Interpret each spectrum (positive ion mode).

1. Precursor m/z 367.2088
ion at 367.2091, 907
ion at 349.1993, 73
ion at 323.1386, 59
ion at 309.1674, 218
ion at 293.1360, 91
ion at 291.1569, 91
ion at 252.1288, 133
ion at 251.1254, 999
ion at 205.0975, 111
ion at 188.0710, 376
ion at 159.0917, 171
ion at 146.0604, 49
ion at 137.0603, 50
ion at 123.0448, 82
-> Ion formula probably C18H32NaO6+. A better scan would help confirm this. Retention time: 193 s.
Peak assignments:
m/z 123.0448 C7H7O2+
m/z 137.0603 C8H9O2+
m/z 251.1254 C12H20NaO4+
m/z 291.1569 C15H24NaO4+ (loss of C3H8O2)
m/z 293.1360 C14H22NaO5+ (loss of C4H10O)
m/z 309.1674 C15H26NaO5+ (loss of C3H6O)
m/z 349.1993 C18H30NaO5+ (loss of H2O)
m/z 367.2091 precursor

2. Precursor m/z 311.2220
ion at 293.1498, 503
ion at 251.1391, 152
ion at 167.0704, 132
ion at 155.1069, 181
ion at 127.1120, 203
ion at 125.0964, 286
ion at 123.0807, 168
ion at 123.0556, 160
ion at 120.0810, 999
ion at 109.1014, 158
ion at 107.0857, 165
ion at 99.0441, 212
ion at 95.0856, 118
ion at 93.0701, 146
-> Fragments with one fitting formula: 155.1069 C9H15O2+, 127.1120 C8H15O+, 125.0964 C8H13O+, 123.0807 C8H11O+, 120.0810 C8H10N+, 109.1014 C8H13+, 107.0857 C8H11+, 99.0441 C5H7O2+, 95.0856 C7H11+, 93.0701 C7H9+. No confident formula. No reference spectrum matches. Retention time: 165 s.

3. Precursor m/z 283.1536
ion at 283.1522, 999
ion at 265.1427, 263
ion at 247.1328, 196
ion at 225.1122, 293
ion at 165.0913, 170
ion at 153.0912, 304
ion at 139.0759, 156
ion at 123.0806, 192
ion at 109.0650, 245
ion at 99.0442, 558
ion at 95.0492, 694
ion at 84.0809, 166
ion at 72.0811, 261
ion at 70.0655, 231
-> Mass differences fit H2O to 265.1427, 2 H2O to 247.1328. Fragments with one fitting formula: 165.0913 C10H13O2+, 139.0759 C8H11O2+, 123.0806 C8H11O+, 109.0650 C7H9O+, 99.0442 C5H7O2+, 95.0492 C6H7O+, 84.0809 C5H10N+, 72.0811 C4H10N+, 70.0655 C4H8N+. No confident formula. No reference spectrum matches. Retention time: 160 s.

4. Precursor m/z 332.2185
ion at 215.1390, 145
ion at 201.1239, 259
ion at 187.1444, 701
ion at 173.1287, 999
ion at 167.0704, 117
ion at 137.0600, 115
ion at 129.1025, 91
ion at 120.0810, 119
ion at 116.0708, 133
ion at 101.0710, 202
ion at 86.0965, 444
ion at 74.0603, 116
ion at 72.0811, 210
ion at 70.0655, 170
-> C15H30N3O5+; most likely C15H29N3O5 as [M+H]+. No structure assigned. Retention time: 125 s.
Chance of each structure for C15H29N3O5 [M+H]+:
0.20 Thr-Val-Leu, CC(C)CC(NC(=O)C(NC(=O)C(N)C(C)O)C(C)C)C(=O)O
0.14 Thr-Val-Ile, CCC(C)C(NC(=O)C(NC(=O)C(N)C(C)O)C(C)C)C(=O)O
0.66 none of these
Peak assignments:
m/z 70.0655 C4H8N+
m/z 72.0811 C4H10N+
m/z 74.0603 C3H8NO+
m/z 86.0965 C5H12N+
m/z 101.0710 C4H9N2O+
m/z 116.0708 C5H10NO2+
m/z 120.0810 C8H10N+
m/z 129.1025 C6H13N2O+
m/z 137.0600 C8H9O2+
m/z 167.0704 C9H11O3+
m/z 173.1287 C8H17N2O2+
m/z 187.1444 C9H19N2O2+
m/z 201.1239 C9H17N2O3+
m/z 215.1390 C10H19N2O3+

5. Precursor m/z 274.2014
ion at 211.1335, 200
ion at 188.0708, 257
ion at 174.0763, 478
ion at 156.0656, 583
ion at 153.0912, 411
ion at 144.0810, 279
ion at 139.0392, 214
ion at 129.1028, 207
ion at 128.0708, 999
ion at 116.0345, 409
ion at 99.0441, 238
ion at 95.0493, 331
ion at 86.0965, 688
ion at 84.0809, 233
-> Ion formula probably C14H28NO4+. A better scan would help confirm this. Retention time: 124 s.
Peak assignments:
m/z 84.0809 C5H10N+
m/z 86.0965 C5H12N+
m/z 95.0493 C6H7O+
m/z 99.0441 C5H7O2+
m/z 116.0345 C4H6NO3+
m/z 128.0708 C6H10NO2+
m/z 139.0392 C7H7O3+
m/z 144.0810 C10H10N+
m/z 174.0763 C7H12NO4+
m/z 211.1335 C12H19O3+ (loss of C2H9NO)

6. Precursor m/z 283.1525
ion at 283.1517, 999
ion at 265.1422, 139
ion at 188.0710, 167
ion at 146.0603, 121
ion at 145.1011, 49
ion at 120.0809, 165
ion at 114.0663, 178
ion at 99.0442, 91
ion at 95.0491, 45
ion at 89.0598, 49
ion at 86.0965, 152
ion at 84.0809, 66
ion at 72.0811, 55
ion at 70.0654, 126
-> Mass differences fit H2O to 265.1422. Fragments with one fitting formula: 145.1011 C11H13+, 120.0809 C8H10N+, 114.0663 C4H8N3O+, 99.0442 C5H7O2+, 95.0491 C6H7O+, 89.0598 C4H9O2+, 86.0965 C5H12N+, 84.0809 C5H10N+, 72.0811 C4H10N+, 70.0654 C4H8N+. No confident formula. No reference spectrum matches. Retention time: 138 s.

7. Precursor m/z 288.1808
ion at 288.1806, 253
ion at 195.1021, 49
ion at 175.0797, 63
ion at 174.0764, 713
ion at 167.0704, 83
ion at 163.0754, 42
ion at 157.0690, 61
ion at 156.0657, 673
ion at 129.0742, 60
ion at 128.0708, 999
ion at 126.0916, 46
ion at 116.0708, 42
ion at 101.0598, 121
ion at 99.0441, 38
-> C14H26NO5+; most likely C14H25NO5 as [M+H]+. No structure assigned. Likely class: Carboxylic acids and derivatives. Retention time: 159 s.
Peak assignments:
m/z 101.0598 C5H9O2+
m/z 116.0708 C5H10NO2+
m/z 126.0916 C7H12NO+
m/z 128.0708 C6H10NO2+
m/z 156.0657 C7H10NO3+
m/z 174.0764 C7H12NO4+
m/z 195.1021 C11H15O3+ (loss of C3H11NO2)
m/z 288.1806 precursor

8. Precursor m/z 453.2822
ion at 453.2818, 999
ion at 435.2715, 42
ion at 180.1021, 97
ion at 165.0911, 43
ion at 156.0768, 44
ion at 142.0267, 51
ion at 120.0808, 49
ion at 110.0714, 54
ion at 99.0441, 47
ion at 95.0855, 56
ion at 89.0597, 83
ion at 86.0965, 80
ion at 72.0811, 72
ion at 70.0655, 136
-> Mass differences fit H2O to 435.2715. Formula candidates: C21H37N6O5+ (100% of fragment height). If right, neutral C21H36N6O5, [M+H]+. Assuming C21H37N6O5+: main product ions: 435.2715 C21H35N6O4+, 180.1021 C10H14NO2+, 165.0911 C10H13O2+, 156.0768 C6H10N3O2+, 120.0808 C8H10N+, 110.0714 C5H8N3+, 99.0441 C5H7O2+, 95.0855 C7H11+, 86.0965 C5H12N+, 72.0811 C4H10N+, 70.0655 C4H8N+. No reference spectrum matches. Retention time: 199 s.

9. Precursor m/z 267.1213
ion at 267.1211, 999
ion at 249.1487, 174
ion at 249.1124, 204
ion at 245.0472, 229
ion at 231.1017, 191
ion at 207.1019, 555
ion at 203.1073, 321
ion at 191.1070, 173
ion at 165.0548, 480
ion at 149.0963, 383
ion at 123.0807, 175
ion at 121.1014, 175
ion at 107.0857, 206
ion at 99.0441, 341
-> C12H20NaO5+; most likely C12H20O5 as [M+Na]+. No structure assigned. A better scan would help confirm this. Retention time: 198 s.
Peak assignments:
m/z 99.0441 C5H7O2+
m/z 107.0857 C8H11+
m/z 121.1014 C9H13+
m/z 123.0807 C8H11O+
m/z 149.0963 C10H13O+
m/z 165.0548 C9H9O3+
m/z 191.1070 C12H15O2+ (loss of H5NaO3)
m/z 207.1019 C12H15O3+ (loss of H5NaO2)
m/z 267.1211 precursor

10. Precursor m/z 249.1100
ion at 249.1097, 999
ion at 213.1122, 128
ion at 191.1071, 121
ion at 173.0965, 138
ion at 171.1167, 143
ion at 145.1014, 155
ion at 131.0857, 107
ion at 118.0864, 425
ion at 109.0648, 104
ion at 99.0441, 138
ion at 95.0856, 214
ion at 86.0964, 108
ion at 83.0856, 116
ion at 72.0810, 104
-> Fragments with one fitting formula: 118.0864 C5H12NO2+, 109.0648 C7H9O+, 99.0441 C5H7O2+, 95.0856 C7H11+, 86.0964 C5H12N+, 83.0856 C6H11+, 72.0810 C4H10N+. No confident formula. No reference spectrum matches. Retention time: 152 s.

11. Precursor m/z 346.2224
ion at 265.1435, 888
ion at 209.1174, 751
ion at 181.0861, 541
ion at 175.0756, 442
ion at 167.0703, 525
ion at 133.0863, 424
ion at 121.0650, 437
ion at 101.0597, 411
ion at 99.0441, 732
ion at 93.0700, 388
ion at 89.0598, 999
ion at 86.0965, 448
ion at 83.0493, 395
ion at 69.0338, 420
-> Ion formula probably C17H32NO6+. Retention time: 168 s.
Peak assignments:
m/z 69.0338 C4H5O+
m/z 83.0493 C5H7O+
m/z 89.0598 C4H9O2+
m/z 93.0700 C7H9+
m/z 99.0441 C5H7O2+
m/z 101.0597 C5H9O2+
m/z 121.0650 C8H9O+
m/z 133.0863 C6H13O3+
m/z 167.0703 C9H11O3+
m/z 175.0756 C11H11O2+
m/z 181.0861 C10H13O3+
m/z 265.1435 C15H21O4+ (loss of C2H11NO2)

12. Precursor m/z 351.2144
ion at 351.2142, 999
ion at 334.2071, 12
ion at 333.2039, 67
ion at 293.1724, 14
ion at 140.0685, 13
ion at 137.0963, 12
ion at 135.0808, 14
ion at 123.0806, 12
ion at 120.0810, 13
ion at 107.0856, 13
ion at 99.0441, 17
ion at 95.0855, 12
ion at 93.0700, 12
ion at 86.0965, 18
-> Mass differences fit H2O to 333.2039. Fragments with one fitting formula: 137.0963 C9H13O+, 135.0808 C9H11O+, 123.0806 C8H11O+, 120.0810 C8H10N+, 107.0856 C8H11+, 99.0441 C5H7O2+, 95.0855 C7H11+, 93.0700 C7H9+, 86.0965 C5H12N+. No confident formula. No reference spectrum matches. Retention time: 190 s.

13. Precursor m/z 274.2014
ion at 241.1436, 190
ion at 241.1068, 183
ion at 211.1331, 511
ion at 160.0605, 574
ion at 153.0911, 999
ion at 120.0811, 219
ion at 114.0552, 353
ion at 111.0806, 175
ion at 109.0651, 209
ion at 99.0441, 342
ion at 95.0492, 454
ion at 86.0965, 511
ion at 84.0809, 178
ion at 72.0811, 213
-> Ion formula probably C14H28NO4+. A better scan would help confirm this. Retention time: 136 s.
Peak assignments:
m/z 72.0811 C4H10N+
m/z 84.0809 C5H10N+
m/z 86.0965 C5H12N+
m/z 95.0492 C6H7O+
m/z 99.0441 C5H7O2+
m/z 109.0651 C7H9O+
m/z 111.0806 C7H11O+
m/z 114.0552 C5H8NO2+
m/z 120.0811 C8H10N+
m/z 160.0605 C6H10NO4+
m/z 211.1331 C12H19O3+ (loss of C2H9NO)

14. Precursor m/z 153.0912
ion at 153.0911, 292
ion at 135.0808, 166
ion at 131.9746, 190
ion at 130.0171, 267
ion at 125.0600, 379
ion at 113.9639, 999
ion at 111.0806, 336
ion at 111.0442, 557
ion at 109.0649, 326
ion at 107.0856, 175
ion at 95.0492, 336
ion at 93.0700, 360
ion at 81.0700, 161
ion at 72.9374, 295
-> The ion is C9H13O2+. Retention time: 154 s.
Peak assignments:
m/z 81.0700 C6H9+ (loss of C3H4O2)
m/z 93.0700 C7H9+ (loss of C2H4O2)
m/z 95.0492 C6H7O+ (loss of C3H6O)
m/z 107.0856 C8H11+ (loss of CH2O2)
m/z 109.0649 C7H9O+ (loss of C2H4O)
m/z 111.0442 C6H7O2+ (loss of C3H6)
m/z 111.0806 C7H11O+ (loss of C2H2O)
m/z 125.0600 C7H9O2+ (loss of C2H4)
m/z 135.0808 C9H11O+ (loss of H2O)
m/z 153.0911 precursor

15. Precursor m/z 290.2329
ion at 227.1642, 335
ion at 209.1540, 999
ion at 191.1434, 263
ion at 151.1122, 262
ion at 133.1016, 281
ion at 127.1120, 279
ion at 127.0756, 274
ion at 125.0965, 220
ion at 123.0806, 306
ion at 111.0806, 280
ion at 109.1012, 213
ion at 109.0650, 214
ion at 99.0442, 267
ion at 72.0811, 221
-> Ion formula probably C15H32NO4+. Retention time: 161 s.
Peak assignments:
m/z 99.0442 C5H7O2+
m/z 109.0650 C7H9O+
m/z 109.1012 C8H13+
m/z 111.0806 C7H11O+
m/z 123.0806 C8H11O+
m/z 125.0965 C8H13O+
m/z 127.0756 C7H11O2+
m/z 127.1120 C8H15O+
m/z 133.1016 C10H13+
m/z 151.1122 C10H15O+
m/z 191.1434 C13H19O+ (loss of C2H13NO3)
m/z 209.1540 C13H21O2+ (loss of C2H11NO2)
m/z 227.1642 C13H23O3+ (loss of C2H9NO)

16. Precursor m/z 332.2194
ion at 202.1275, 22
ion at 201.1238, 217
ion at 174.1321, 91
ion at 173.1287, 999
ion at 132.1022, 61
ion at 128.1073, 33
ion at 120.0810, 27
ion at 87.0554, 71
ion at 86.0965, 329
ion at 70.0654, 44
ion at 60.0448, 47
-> Tentatively Ser-Ile-Leu, CCC(C)C(NC(=O)C(N)CO)C(=O)NC(CC(C)C)C(=O)O or a related isomer (C15H29N3O5, [M+H]+). Likely class: Carboxylic acids and derivatives. Retention time: 155 s.
Chance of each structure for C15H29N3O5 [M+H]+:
0.16 Ser-Ile-Ile, CCC(C)C(NC(=O)C(NC(=O)C(N)CO)C(C)CC)C(=O)O
0.10 Ser-Ile-Leu, CCC(C)C(NC(=O)C(N)CO)C(=O)NC(CC(C)C)C(=O)O
0.04 Ser-Leu-Leu, CC(C)CC(NC(=O)C(CC(C)C)NC(=O)C(N)CO)C(=O)O
0.04 Ser-Leu-Ile, CCC(C)C(NC(=O)C(CC(C)C)NC(=O)C(N)CO)C(=O)O
0.66 none of these
Peak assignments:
m/z 60.0448 C2H6NO+
m/z 70.0654 C4H8N+
m/z 86.0965 C5H12N+
m/z 87.0554 C3H7N2O+
m/z 132.1022 C6H14NO2+
m/z 173.1287 C8H17N2O2+
m/z 201.1238 C9H17N2O3+

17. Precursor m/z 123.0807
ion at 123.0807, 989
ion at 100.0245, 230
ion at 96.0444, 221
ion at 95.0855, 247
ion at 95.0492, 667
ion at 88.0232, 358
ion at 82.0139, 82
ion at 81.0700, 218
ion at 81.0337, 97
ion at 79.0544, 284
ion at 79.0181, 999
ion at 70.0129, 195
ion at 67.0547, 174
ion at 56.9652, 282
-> C8H11O+; most likely C8H10O as [M+H]+. No structure assigned. Retention time: 123 s.
Chance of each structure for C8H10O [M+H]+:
0.12 1-Phenylethanol, CC(O)c1ccccc1
0.05 2-Phenylethanol, OCCc1ccccc1
0.05 2-Methylbenzyl alcohol, Cc1ccccc1CO
0.78 none of these
Peak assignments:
m/z 67.0547 C5H7+ (loss of C3H4O)
m/z 79.0181 C5H3O+ (loss of C3H8)
m/z 79.0544 C6H7+ (loss of C2H4O)
m/z 81.0337 C5H5O+ (loss of C3H6)
m/z 81.0700 C6H9+ (loss of C2H2O)
m/z 95.0492 C6H7O+ (loss of C2H4)
m/z 95.0855 C7H11+ (loss of CO)
m/z 123.0807 precursor

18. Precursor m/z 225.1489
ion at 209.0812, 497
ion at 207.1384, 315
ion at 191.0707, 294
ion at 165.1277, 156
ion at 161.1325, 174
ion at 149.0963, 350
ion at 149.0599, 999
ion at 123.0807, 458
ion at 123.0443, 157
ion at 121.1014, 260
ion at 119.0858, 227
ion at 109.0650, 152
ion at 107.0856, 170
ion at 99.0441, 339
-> The ion is C13H21O3+. Retention time: 146 s.
Peak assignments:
m/z 99.0441 C5H7O2+
m/z 107.0856 C8H11+
m/z 109.0650 C7H9O+
m/z 119.0858 C9H11+
m/z 121.1014 C9H13+
m/z 123.0443 C7H7O2+
m/z 123.0807 C8H11O+
m/z 149.0963 C10H13O+ (loss of C3H8O2)
m/z 161.1325 C12H17+ (loss of CH2O2 + H2O)
m/z 165.1277 C11H17O+ (loss of C2H4O2)
m/z 207.1384 C13H19O2+ (loss of H2O)

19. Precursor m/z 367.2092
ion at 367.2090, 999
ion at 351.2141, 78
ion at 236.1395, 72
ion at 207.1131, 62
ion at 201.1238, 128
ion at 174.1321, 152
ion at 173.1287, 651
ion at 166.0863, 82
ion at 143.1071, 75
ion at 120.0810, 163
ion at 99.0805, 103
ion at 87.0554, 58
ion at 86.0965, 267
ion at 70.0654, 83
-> Formula candidates: C16H27N6O4+ (94% of fragment height). If right, neutral C16H26N6O4, [M+H]+. Assuming C16H27N6O4+: fragment formulas: 236.1395 C12H18N3O2+, 207.1131 C11H15N2O2+, 201.1238 C9H17N2O3+, 173.1287 C8H17N2O2+, 166.0863 C9H12NO2+, 143.1071 C8H15O2+, 120.0810 C8H10N+, 99.0805 C6H11O+, 87.0554 C3H7N2O+, 86.0965 C5H12N+, 70.0654 C4H8N+. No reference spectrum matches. Retention time: 168 s.

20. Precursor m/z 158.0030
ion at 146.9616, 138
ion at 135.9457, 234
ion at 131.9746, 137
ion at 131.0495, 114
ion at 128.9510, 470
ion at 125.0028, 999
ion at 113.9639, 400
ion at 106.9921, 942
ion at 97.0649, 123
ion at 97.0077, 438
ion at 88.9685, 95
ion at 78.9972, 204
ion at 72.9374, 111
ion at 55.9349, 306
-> Likely iron adduct ion: FeC5H10O2+. A better scan would help confirm this. Retention time: 142 s.

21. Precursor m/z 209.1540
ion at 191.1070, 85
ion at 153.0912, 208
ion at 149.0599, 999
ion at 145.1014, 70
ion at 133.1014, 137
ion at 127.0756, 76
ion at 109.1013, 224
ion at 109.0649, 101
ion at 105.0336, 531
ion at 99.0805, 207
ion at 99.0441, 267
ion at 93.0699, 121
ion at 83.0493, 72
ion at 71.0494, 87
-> C13H21O2+; most likely C13H20O2 as [M+H]+. No structure assigned. Retention time: 199 s.
Peak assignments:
m/z 71.0494 C4H7O+
m/z 83.0493 C5H7O+
m/z 93.0699 C7H9+
m/z 99.0441 C5H7O2+
m/z 99.0805 C6H11O+
m/z 105.0336 C7H5O+
m/z 109.0649 C7H9O+
m/z 109.1013 C8H13+
m/z 127.0756 C7H11O2+ (loss of C6H10)
m/z 133.1014 C10H13+ (loss of C3H8O2)
m/z 145.1014 C11H13+ (loss of C2H8O2)
m/z 153.0912 C9H13O2+ (loss of C4H8)

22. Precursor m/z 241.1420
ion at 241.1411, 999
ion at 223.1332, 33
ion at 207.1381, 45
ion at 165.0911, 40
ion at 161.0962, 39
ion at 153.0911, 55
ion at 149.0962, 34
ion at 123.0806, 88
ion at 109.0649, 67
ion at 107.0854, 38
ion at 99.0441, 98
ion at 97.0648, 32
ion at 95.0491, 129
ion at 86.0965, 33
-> Fragments with one fitting formula: 149.0962 C10H13O+, 123.0806 C8H11O+, 109.0649 C7H9O+, 107.0854 C8H11+, 99.0441 C5H7O2+, 97.0648 C6H9O+, 95.0491 C6H7O+, 86.0965 C5H12N+. No confident formula. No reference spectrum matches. Retention time: 135 s.

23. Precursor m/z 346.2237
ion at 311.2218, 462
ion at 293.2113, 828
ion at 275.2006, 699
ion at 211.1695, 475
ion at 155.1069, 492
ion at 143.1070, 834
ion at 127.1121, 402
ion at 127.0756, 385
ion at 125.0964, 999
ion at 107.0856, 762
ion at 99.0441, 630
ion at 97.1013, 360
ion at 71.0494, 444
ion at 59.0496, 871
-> C17H32NO6+; most likely C17H28O6 as [M+NH4]+. No structure assigned. Retention time: 196 s.
Peak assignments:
m/z 59.0496 C3H7O+
m/z 71.0494 C4H7O+
m/z 97.1013 C7H13+
m/z 99.0441 C5H7O2+
m/z 107.0856 C8H11+
m/z 125.0964 C8H13O+
m/z 127.0756 C7H11O2+
m/z 127.1121 C8H15O+
m/z 143.1070 C8H15O2+
m/z 155.1069 C9H15O2+
m/z 211.1695 C13H23O2+

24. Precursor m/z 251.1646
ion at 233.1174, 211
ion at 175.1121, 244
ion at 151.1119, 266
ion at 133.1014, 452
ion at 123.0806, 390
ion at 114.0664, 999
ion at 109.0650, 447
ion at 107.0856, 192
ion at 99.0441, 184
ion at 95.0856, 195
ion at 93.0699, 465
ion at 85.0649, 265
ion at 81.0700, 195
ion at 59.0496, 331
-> The ion is C15H23O3+. Retention time: 172 s.
Peak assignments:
m/z 59.0496 C3H7O+
m/z 81.0700 C6H9+
m/z 85.0649 C5H9O+
m/z 93.0699 C7H9+
m/z 95.0856 C7H11+
m/z 99.0441 C5H7O2+
m/z 107.0856 C8H11+
m/z 109.0650 C7H9O+
m/z 123.0806 C8H11O+
m/z 133.1014 C10H13+
m/z 151.1119 C10H15O+
m/z 175.1121 C12H15O+ (loss of C3H8O2)

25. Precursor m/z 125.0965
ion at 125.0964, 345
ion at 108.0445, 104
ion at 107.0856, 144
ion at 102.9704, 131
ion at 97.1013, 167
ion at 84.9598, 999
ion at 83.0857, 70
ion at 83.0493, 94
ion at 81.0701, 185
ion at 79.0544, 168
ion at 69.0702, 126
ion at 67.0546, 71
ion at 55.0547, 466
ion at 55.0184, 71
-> Ion formula probably C8H13O+. May be an in-source fragment. Retention time: 161 s.
Peak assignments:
m/z 55.0184 C3H3O+ (loss of C5H10)
m/z 55.0547 C4H7+ (loss of C4H6O)
m/z 67.0546 C5H7+ (loss of C3H6O)
m/z 69.0702 C5H9+ (loss of C3H4O)
m/z 79.0544 C6H7+ (loss of C2H6O)
m/z 81.0701 C6H9+ (loss of C2H4O)
m/z 83.0493 C5H7O+ (loss of C3H6)
m/z 83.0857 C6H11+ (loss of C2H2O)
m/z 97.1013 C7H13+ (loss of CO)
m/z 107.0856 C8H11+ (loss of H2O)
m/z 125.0964 precursor

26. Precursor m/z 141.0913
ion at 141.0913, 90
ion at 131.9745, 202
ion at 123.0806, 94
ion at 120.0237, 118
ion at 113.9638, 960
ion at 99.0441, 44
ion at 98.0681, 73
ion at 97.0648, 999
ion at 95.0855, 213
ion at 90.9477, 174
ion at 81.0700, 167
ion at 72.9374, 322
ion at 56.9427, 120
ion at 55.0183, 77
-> The ion is C8H13O2+. Much of the strong signal is not assigned to this ion. Retention time: 132 s.

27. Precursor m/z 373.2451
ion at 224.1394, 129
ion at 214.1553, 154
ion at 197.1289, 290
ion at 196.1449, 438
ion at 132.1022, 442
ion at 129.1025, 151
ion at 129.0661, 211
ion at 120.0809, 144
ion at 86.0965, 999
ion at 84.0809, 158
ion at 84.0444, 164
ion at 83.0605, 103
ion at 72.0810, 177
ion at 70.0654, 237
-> Tentatively Gln-Leu-Ile, CCC(C)C(NC(=O)C(CC(C)C)NC(=O)C(N)CCC(N)=O)C(=O)O or a related isomer (C17H32N4O5, [M+H]+). Retention time: 143 s.
Chance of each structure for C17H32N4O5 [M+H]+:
0.08 Gln-Ile-Leu, CCC(C)C(NC(=O)C(N)CCC(N)=O)C(=O)NC(CC(C)C)C(=O)O
0.05 Gln-Leu-Ile, CCC(C)C(NC(=O)C(CC(C)C)NC(=O)C(N)CCC(N)=O)C(=O)O
0.05 Gln-Leu-Leu, CC(C)CC(NC(=O)C(CC(C)C)NC(=O)C(N)CCC(N)=O)C(=O)O
0.82 none of these
Peak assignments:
m/z 70.0654 C4H8N+
m/z 72.0810 C4H10N+
m/z 83.0605 C4H7N2+
m/z 84.0444 C4H6NO+
m/z 84.0809 C5H10N+
m/z 86.0965 C5H12N+
m/z 120.0809 C8H10N+
m/z 129.0661 C5H9N2O2+
m/z 129.1025 C6H13N2O+
m/z 132.1022 C6H14NO2+
m/z 196.1449 C10H18N3O+
m/z 197.1289 C10H17N2O2+
m/z 214.1553 C10H20N3O2+
m/z 224.1394 C11H18N3O2+

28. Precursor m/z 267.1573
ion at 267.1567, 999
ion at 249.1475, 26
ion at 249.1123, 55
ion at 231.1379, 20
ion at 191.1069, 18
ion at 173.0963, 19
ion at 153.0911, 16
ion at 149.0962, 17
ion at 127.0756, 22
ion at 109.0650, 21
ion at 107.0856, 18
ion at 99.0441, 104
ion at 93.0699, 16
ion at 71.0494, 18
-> Ion formula probably C13H24NaO4+. A better scan would help confirm this. Retention time: 170 s.
Peak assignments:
m/z 71.0494 C4H7O+
m/z 93.0699 C7H9+
m/z 99.0441 C5H7O2+
m/z 107.0856 C8H11+
m/z 109.0650 C7H9O+
m/z 127.0756 C7H11O2+
m/z 149.0962 C10H13O+
m/z 153.0911 C9H13O2+
m/z 267.1567 precursor

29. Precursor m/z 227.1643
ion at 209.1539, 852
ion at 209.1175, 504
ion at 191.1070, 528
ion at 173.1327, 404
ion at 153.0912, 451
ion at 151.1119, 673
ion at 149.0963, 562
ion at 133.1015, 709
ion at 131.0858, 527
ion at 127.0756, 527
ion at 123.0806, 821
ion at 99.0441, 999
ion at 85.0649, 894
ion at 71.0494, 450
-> Mass differences fit H2O to 209.1539, 3 H2O to 173.1327. Fragments with one fitting formula: 151.1119 C10H15O+, 127.0756 C7H11O2+, 123.0806 C8H11O+, 99.0441 C5H7O2+, 85.0649 C5H9O+, 71.0494 C4H7O+. No confident formula. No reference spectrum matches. Retention time: 153 s.
